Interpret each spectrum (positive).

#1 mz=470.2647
strong (>30%): 120.081 [C8H10N+]
medium (5-30%): 72.081 [C4H10N+] 184.133 [C10H18NO2+] 214.123 [C14H16NO+] 242.118 [C15H16NO2+] 259.144 [C15H19N2O2+]
weak (<5%): 121.084 131.049 140.071 156.138
Call: Ion formula probably C26H36N3O5+. Elutes at 18.0 min.

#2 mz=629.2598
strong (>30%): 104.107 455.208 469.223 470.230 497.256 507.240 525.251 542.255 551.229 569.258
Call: Small ions: 104.107 C5H14NO+. Commonly read as 104.107 (choline), though other structures fit. No confident formula. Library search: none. Elutes at 18.3 min.

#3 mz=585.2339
strong (>30%): 505.223 541.244 [C31H33N4O5+ (CO2 lost)]
medium (5-30%): 390.184 469.267 479.252 497.253 [C30H33N4O3+ (C2O4 lost)] 506.237 513.250 [C30H33N4O4+ (C2O3 lost)] 523.248 542.263
Call: C32H33N4O7+; most likely C32H32N4O7 as [M+H]+. No structure assigned. A better scan would help confirm this. Elutes at 18.4 min.

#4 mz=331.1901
strong (>30%): 149.060 [C9H9O2+] 271.169 [C18H23O2+ (C2H4O2 lost)]
medium (5-30%): 121.101 [C9H13+] 149.096 [C10H13O+] 177.091 [C11H13O2+] 191.107 [C12H15O2+] 229.159 [C16H21O+] 272.173
weak (<5%): 173.096 215.107
Call: C20H27O4+; most likely C20H26O4 as [M+H]+. No structure assigned. Elutes at 18.7 min.

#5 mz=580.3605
strong (>30%): 184.073 [C5H15NO4P+]
medium (5-30%): 86.096 [C5H12N+] 104.107 [C5H14NO+] 125.000 [C2H6O4P+]
weak (<5%): 132.102
Call: C28H55NO9P+; most likely C28H54NO9P as [M+H]+. No structure assigned. Likely class: Glycerophospholipids. Elutes at 18.7 min.

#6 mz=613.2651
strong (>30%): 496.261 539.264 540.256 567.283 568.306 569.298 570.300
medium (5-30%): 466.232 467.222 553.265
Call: Ion formula probably C34H37N4O7+. A better scan would help confirm this. Elutes at 18.8 min.

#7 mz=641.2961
strong (>30%): 495.238 537.263 539.266 [C32H35N4O4+] 567.261 [C33H35N4O5+ (C3H6O2 lost)] 568.284 569.287 581.277 [C34H37N4O5+ (C2H4O2 lost)] 597.307 [C35H41N4O5+ (CO2 lost)]
medium (5-30%): 524.278 595.299
Call: C36H41N4O7+; most likely C36H40N4O7 as [M+H]+. No structure assigned. Likely class: Tetrapyrroles and derivatives. A better scan would help confirm this. Elutes at 19.0 min.

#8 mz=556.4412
strong (>30%): 89.060 [C4H9O2+] 133.086 [C6H13O3+]
medium (5-30%): 107.070 [C4H11O3+] 177.112 [C8H17O4+]
weak (<5%): 71.085 85.101 87.044 [C4H7O2+] 130.086 202.912 327.201
Call: Likely Octaethylene glycol monododecyl ether, CCCCCCCCCCCCOCCOCCOCCOCCOCCOCCOCCOCCO or a close isomer (C28H58O9, [M+NH4]+). Likely class: Organooxygen compounds. Elutes at 19.1 min.
Structure candidates for C28H58O9 [M+NH4]+, most likely first: Octaethylene glycol monododecyl ether, CCCCCCCCCCCCOCCOCCOCCOCCOCCOCCOCCOCCO (71%); none of these (29%)

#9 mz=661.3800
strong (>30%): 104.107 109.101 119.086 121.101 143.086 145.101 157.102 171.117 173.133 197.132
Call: Small ions: 173.133 C13H17+, 171.117 C13H15+, 157.102 C12H13+, 145.101 C11H13+, 121.101 C9H13+, 119.086 C9H11+, 109.101 C8H13+, 104.107 C5H14NO+. Commonly read as 104.107 (choline), though other structures fit. No confident formula. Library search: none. Elutes at 19.1 min.

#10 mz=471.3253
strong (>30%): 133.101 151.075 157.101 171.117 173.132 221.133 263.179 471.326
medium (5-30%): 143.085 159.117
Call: Candidate ion formulas, none certain: C33H43O2+, score 0.87. Assuming C33H43O2+: main product ions: 263.179 C20H23+, 221.133 C17H17+, 173.132 C13H17+, 171.117 C13H15+, 159.117 C12H15+, 157.101 C12H13+, 151.075 C9H11O2+, 143.085 C11H11+, 133.101 C10H13+. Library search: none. Elutes at 19.3 min.

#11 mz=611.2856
strong (>30%): 507.238 [C31H31N4O3+] 551.265 [C33H35N4O4+ (C2H4O2 lost)] 552.268
medium (5-30%): 478.236 479.245 [C30H31N4O2+] 508.242 551.196 567.277 568.263 593.295
Call: Ion formula probably C35H39N4O6+. Elutes at 19.3 min.

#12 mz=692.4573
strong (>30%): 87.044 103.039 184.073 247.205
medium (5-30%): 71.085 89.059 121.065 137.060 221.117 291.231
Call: Candidate ion formulas, none certain: C35H66NO12+, score 0.73. Top candidate: [M+NH4]+ of C35H62O12. Assuming C35H66NO12+: peaks explained: 291.231 C19H31O2+, 247.205 C17H27O+, 221.117 C13H17O3+, 137.060 C8H9O2+, 121.065 C8H9O+, 103.039 C4H7O3+, 89.059 C4H9O2+, 87.044 C4H7O2+, 71.085 C5H11+. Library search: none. Elutes at 19.4 min.

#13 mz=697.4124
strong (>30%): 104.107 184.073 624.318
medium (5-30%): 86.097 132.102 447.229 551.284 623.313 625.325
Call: Small ions: 132.102 C6H14NO2+, 104.107 C5H14NO+, 86.097 C5H12N+. Commonly read as 104.107 (choline), though other structures fit. No confident formula. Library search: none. Elutes at 19.5 min.

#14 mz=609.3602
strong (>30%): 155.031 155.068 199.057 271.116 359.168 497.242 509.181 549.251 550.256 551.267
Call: Ion formula C31H54NaO10+; adduct and structure open. A better scan would help confirm this. Elutes at 19.6 min.

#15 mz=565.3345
strong (>30%): 155.032 [C5H8NaO4+] 199.058 [C7H12NaO5+] 227.089 [C9H16NaO5+] 243.084 [C9H16NaO6+] 315.141 [C13H24NaO7+] 453.209 [C21H34NaO9+]
medium (5-30%): 111.042 [C4H8NaO2+] 155.068 [C6H12NaO3+] 216.060 287.145
Call: C29H50NaO9+; most likely C29H50O9 as [M+Na]+. No structure assigned. A better scan would help confirm this. Elutes at 19.7 min.

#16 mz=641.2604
strong (>30%): 491.205 519.241 [C34H33NO4+•] 524.241 536.242 537.247 563.248 564.253
medium (5-30%): 492.268 554.252 581.258
Call: Ion formula probably C35H37N4O8+. Elutes at 19.7 min.

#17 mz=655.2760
strong (>30%): 495.239 509.234 [C34H29N4O+] 568.288 569.292
medium (5-30%): 465.265 466.273 [C32H36NO2+] 496.244 520.246 524.279 [C34H38NO4+] 539.246
Call: Ion formula probably C36H39N4O8+. A better scan would help confirm this. Elutes at 19.9 min.

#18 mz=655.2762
strong (>30%): 495.240 [C30H31N4O3+] 509.230 568.268
medium (5-30%): 466.272 496.246 520.246 521.232 [C34H33O5+] 524.279 [C34H38NO4+] 539.243 569.272
Call: Ion formula probably C36H39N4O8+. A better scan would help confirm this. Elutes at 19.9 min.

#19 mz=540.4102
strong (>30%): 117.055 [C5H9O3+]
medium (5-30%): 59.049 [C3H7O+] 89.060 [C4H9O2+] 133.086 [C6H13O3+] 161.081 [C7H13O4+]
weak (<5%): 71.085 85.101 87.044 107.070 177.112
Call: Likely CCCCCCCCCCCCOCCOCCOCCOCCOCCOCCOCC(=O)OC or a close isomer (C27H54O9, [M+NH4]+). Likely class: Carboxylic acids and derivatives. Elutes at 20.1 min.
Structure candidates for C27H54O9 [M+NH4]+, most likely first: CCCCCCCCCCCCOCCOCCOCCOCCOCCOCCOCC(=O)OC (76%); none of these (24%)

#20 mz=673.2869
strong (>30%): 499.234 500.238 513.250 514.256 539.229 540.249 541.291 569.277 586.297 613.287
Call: No confident formula. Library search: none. Elutes at 20.1 min.

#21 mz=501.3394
strong (>30%): 501.339 [C25H50NaO8+ (precursor)]
weak (<5%): 333.151 [C13H26NaO8+] 486.203
Call: Tentatively CCCCCCCCCCCCOCCOCCOCCOCCOCCOCC(=O)OC or a related isomer (C25H50O8, [M+Na]+). Likely class: Carboxylic acids and derivatives. Another ion of the same compound would help confirm this. Elutes at 20.1 min.

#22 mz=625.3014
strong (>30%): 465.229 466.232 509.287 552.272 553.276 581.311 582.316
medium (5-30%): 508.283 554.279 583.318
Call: C36H41N4O6+; most likely C36H40N4O6 as [M+H]+. No structure assigned. Elutes at 20.1 min.

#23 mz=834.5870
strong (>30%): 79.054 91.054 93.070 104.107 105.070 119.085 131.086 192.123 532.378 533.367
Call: Small ions: 131.086 C10H11+, 119.085 C9H11+, 105.070 C8H9+, 104.107 C5H14NO+, 93.070 C7H9+, 91.054 C7H7+, 79.054 C6H7+. Commonly read as 104.107 (choline), 91.054 (benzyl or tropylium), though other structures fit. No confident formula. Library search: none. Elutes at 20.2 min.

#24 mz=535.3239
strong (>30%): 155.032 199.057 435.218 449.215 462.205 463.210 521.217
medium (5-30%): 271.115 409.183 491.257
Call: Ion formula C28H48NaO8+; adduct and structure open. Another ion of the same compound would help confirm this. Elutes at 20.3 min.

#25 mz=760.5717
strong (>30%): 95.085 [C7H11+] 104.107 [C5H14NO+] 192.123 [C8H18NO4+] 285.243 [C17H33O3+] 458.348 [C25H48NO6+]
medium (5-30%): 72.081 [C4H10N+] 81.070 [C6H9+] 91.054 [C7H7+] 459.351 532.363 [C31H50NO6+]
Call: Ion formula probably C45H78NO8+. Elutes at 20.4 min.

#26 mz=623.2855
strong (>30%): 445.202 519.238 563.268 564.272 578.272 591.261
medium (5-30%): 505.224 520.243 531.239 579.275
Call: C36H39N4O6+; most likely C36H38N4O6 as [M+H]+. No structure assigned. Elutes at 20.5 min.

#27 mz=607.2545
strong (>30%): 475.211 547.233 [C33H31N4O4+ (C2H4O2 lost)]
medium (5-30%): 487.227 501.238 502.239 [C34H32NO3+] 503.255 519.249 534.244 547.166 548.257
Call: Ion formula probably C35H35N4O6+. Elutes at 20.8 min.

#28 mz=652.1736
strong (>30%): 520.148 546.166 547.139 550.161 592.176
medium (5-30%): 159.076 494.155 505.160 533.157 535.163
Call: Small ions: 159.076 C6H11N2O3+. No confident formula. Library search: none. Elutes at 21.1 min.

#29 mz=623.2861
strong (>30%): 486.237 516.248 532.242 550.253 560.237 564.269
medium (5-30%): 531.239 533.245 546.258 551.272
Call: Ion formula probably C36H39N4O6+. Elutes at 21.2 min.

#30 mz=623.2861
strong (>30%): 485.234 [C32H29N4O+] 515.244 531.240 [C33H31N4O3+ (C3H8O3 lost)] 532.243 [C30H34N3O6+ (C6H5N lost)] 549.267 550.271 559.253
medium (5-30%): 516.248 560.255 591.281
Call: C36H39N4O6+; most likely C36H38N4O6 as [M+H]+. No structure assigned. Likely class: Tetrapyrroles and derivatives. Elutes at 21.3 min.

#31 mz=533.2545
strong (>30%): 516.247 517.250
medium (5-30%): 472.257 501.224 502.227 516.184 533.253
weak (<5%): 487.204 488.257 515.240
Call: Ion formula probably C33H33N4O3+. Elutes at 21.3 min.

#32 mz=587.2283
strong (>30%): 483.218 511.213 [C33H27N4O2+ (C2H4O3 lost)] 527.208 [C33H27N4O3+ (C2H4O2 lost)] 543.238 [C34H31N4O3+ (CO2 lost)]
medium (5-30%): 455.223 481.203 482.210 484.227 [C34H30NO2+] 487.213 [C31H27N4O2+] 500.221 [C34H30NO3+ (CHN3O2 lost)]
Call: C35H31N4O5+; most likely C35H30N4O5 as [M+H]+. No structure assigned. Likely class: Tetrapyrroles and derivatives. Elutes at 21.3 min.
Structure candidates for C35H30N4O5 [M+H]+, most likely first: C=CC1=C(C)c2cc3[nH]c(c(C=CC(=O)O)c3C)c3c4nc(cc5[nH]c(cc1n2)c(C)c5C=C)C(C)=C4C(=O)C3C(=O)OC (44%); none of these (56%)

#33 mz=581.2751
strong (>30%): 476.220 [C30H28N4O2+•] 549.249 [C33H33N4O4+ (CH4O lost)] 550.253
medium (5-30%): 449.233 [C29H29N4O+] 477.215 [C26H29N4O5+] 521.257 522.260 551.260 553.280 [C33H37N4O4+ (CO lost)] 581.275 [C34H37N4O5+ (precursor)]
Call: C34H37N4O5+; most likely C34H36N4O5 as [M+H]+. No structure assigned. A better scan would help confirm this. Elutes at 21.4 min.

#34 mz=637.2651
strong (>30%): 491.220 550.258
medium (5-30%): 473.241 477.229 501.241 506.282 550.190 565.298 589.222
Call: Candidate ion formulas, none certain: C31H40F3N4O5S+, score 0.11. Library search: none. Elutes at 21.4 min.

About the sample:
Source given for the study: environmental samples
Acquired on: Q Exactive
Preparation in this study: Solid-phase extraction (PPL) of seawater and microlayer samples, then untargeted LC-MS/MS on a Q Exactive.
Extract: solid-phase extraction (PPL)
Material: total organic matter
Setting: seaspray mesocosm
Data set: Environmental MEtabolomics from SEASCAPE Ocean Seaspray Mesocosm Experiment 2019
